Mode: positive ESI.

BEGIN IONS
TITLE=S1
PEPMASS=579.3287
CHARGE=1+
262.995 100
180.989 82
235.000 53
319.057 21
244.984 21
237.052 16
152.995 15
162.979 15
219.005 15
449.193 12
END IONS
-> Ion formula probably C28H52O10P+. Confidence 0.67. RT 5.7 min.
Assigned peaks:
  m/z 152.995 C3H6O5P+
  m/z 162.979 C4H4O5P+
  m/z 180.989 C4H6O6P+
  m/z 219.005 C7H8O6P+
  m/z 235.000 C7H8O7P+
  m/z 237.052 C8H14O6P+
  m/z 244.984 C8H6O7P+
  m/z 262.995 C8H8O8P+
  m/z 449.193 C20H34O9P+

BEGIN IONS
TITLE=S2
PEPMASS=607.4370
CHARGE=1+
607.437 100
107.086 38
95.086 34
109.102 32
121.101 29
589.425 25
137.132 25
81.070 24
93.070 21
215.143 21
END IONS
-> Formula candidates: C39H59O5+ 0.52. If right, neutral C39H58O5, [M+H]+. Under C39H59O5+: main product ions: 589.425 C39H57O4+, 215.143 C15H19O+, 137.132 C10H17+, 109.102 C8H13+, 107.086 C8H11+, 95.086 C7H11+, 93.070 C7H9+, 81.070 C6H9+. RT 5.7 min.

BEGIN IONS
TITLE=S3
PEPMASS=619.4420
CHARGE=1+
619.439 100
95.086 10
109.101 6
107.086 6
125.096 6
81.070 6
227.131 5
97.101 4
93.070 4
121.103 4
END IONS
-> Fragments with one fitting formula: 109.101 C8H13+, 107.086 C8H11+, 97.101 C7H13+, 95.086 C7H11+, 93.070 C7H9+, 81.070 C6H9+. RT 5.7 min.

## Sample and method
Source given for the study: environmental samples
Instrument: Q-Exactive
Preparation in this study: Swabs of environmental surfaces, extracted and analysed by untargeted LC-MS/MS on a Q-Exactive.
Material: environmental swab
Setting: human habitat
Title: MS Human Habitat Group 2
MassIVE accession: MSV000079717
